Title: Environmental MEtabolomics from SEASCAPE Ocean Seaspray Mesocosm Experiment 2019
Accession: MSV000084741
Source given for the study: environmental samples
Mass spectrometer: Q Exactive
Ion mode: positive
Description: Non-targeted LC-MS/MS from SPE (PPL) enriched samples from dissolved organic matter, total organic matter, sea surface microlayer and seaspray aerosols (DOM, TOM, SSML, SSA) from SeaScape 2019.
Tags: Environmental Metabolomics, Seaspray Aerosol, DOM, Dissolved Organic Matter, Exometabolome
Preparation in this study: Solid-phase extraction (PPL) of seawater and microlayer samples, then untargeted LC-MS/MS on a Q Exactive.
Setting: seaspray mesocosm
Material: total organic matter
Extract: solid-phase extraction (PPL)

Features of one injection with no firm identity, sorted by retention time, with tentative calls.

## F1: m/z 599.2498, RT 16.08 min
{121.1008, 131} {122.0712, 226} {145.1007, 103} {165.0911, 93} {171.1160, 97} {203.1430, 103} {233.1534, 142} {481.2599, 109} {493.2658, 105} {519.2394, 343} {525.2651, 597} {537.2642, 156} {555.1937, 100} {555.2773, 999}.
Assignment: Tentative composition C33H35N4O7+. A better scan would help confirm this.

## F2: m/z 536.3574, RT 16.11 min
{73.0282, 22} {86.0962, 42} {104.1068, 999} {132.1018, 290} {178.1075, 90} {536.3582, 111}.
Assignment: Ranked ion formulas (unconfirmed): C30H50NO7+ (score 0.88, explains 91%). Under C30H50NO7+: fragments: 178.1075 C7H16NO4+, 132.1018 C6H14NO2+, 104.1068 C5H14NO+, 86.0962 C5H12N+. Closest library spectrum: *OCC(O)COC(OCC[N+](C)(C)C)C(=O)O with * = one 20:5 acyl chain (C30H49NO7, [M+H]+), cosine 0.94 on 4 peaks; too weak to name it.

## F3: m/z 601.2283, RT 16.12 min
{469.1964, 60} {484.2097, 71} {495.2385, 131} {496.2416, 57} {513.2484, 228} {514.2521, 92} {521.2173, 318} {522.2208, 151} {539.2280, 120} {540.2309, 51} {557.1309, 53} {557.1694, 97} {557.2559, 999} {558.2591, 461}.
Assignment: Tentative composition C32H33N4O8+. A better scan would help confirm this. Much of the strong signal is not assigned to this ion.

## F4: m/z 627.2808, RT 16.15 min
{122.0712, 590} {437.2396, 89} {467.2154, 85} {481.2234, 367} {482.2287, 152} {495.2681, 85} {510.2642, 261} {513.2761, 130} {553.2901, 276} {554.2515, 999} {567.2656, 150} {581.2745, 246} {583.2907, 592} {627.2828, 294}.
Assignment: Likely formula C35H38N4O7 ([M+H]+, ion C35H39N4O7+). Confidence 0.74.
Assigned peaks: 122.0712 = C6H8N3+; 481.2234 = C29H29N4O3+ loss of C6H10O4; 510.2642 = C33H36NO4+ loss of C2H3N3O3; 513.2761 = C32H37N2O4+ loss of C3H2N2O3; 554.2515 = C32H34N4O5+•; 581.2745 = C34H37N4O5+ loss of CH2O2; 583.2907 = C34H39N4O5+ loss of CO2; 627.2828 = C35H39N4O7+ precursor

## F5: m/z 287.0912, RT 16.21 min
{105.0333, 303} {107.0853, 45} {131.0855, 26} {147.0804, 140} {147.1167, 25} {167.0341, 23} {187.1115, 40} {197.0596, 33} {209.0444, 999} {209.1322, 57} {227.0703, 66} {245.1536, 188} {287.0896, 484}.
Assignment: Tentatively methyl 2-(4-benzoyl-3-hydroxyphenoxy)acetate, COC(=O)COc1ccc(C(=O)c2ccccc2)c(O)c1 (C16H14O5, [M+H]+). Likely class: Benzene and substituted derivatives. Confidence 0.63.
Assigned peaks: 105.0333 = C7H5O+ loss of C9H10O4; 107.0853 = C8H11+ loss of C8H4O5; 147.0804 = C10H11O+ loss of C6H4O4; 187.1115 = C13H15O+ loss of C3O4; 209.0444 = C10H9O5+ loss of C6H6; 227.0703 = C14H11O3+ loss of C2H4O2; 287.0896 = C16H15O5+ precursor
Ranked candidates for C16H14O5 [M+H]+: methyl 2-(4-benzoyl-3-hydroxyphenoxy)acetate, COC(=O)COc1ccc(C(=O)c2ccccc2)c(O)c1, p=0.63; not listed, p=0.37

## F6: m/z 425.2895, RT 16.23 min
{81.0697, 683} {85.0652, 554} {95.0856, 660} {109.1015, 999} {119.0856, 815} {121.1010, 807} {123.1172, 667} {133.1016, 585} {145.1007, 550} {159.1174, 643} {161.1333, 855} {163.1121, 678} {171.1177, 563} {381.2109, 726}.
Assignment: Tentative composition C24H41O6+. Confidence 0.86.
Assigned peaks: 81.0697 = C6H9+; 85.0652 = C5H9O+; 95.0856 = C7H11+; 109.1015 = C8H13+; 119.0856 = C9H11+; 121.1010 = C9H13+; 123.1172 = C9H15+; 133.1016 = C10H13+; 145.1007 = C11H13+; 159.1174 = C12H15+; 161.1333 = C12H17+; 163.1121 = C11H15O+; 171.1177 = C13H15+

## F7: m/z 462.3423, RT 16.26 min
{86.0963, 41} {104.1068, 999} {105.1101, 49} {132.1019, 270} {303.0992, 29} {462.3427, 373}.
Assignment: Tentatively LDGCC 14:0, CCCCCCCCCCCCCC(=O)OCC(O)COC(OCC[N+](C)(C)C)C(=O)[O-] or a related isomer (C24H47NO7, [M+H]+). Confidence 0.63.
Assigned peaks: 86.0963 = C5H12N+; 104.1068 = C5H14NO+; 132.1019 = C6H14NO2+; 462.3427 = C24H48NO7+ precursor
Ranked candidates for C24H47NO7 [M+H]+: LDGCC 14:0, CCCCCCCCCCCCCC(=O)OCC(O)COC(OCC[N+](C)(C)C)C(=O)[O-], p=0.63; not listed, p=0.37

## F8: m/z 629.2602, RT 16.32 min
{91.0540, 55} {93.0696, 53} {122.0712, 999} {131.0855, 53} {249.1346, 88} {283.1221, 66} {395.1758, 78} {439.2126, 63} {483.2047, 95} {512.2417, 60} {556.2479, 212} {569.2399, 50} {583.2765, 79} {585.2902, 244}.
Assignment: Likely formula C34H36N4O8 ([M+H]+, ion C34H37N4O8+). A better scan would help confirm this. Confidence 0.90.
Assigned peaks: 91.0540 = C7H7+; 93.0696 = C7H9+; 122.0712 = C6H8N3+; 131.0855 = C10H11+; 249.1346 = C12H17N4O2+; 283.1221 = C20H15N2+; 395.1758 = C26H23N2O2+; 569.2399 = C32H33N4O6+ loss of C2H4O2
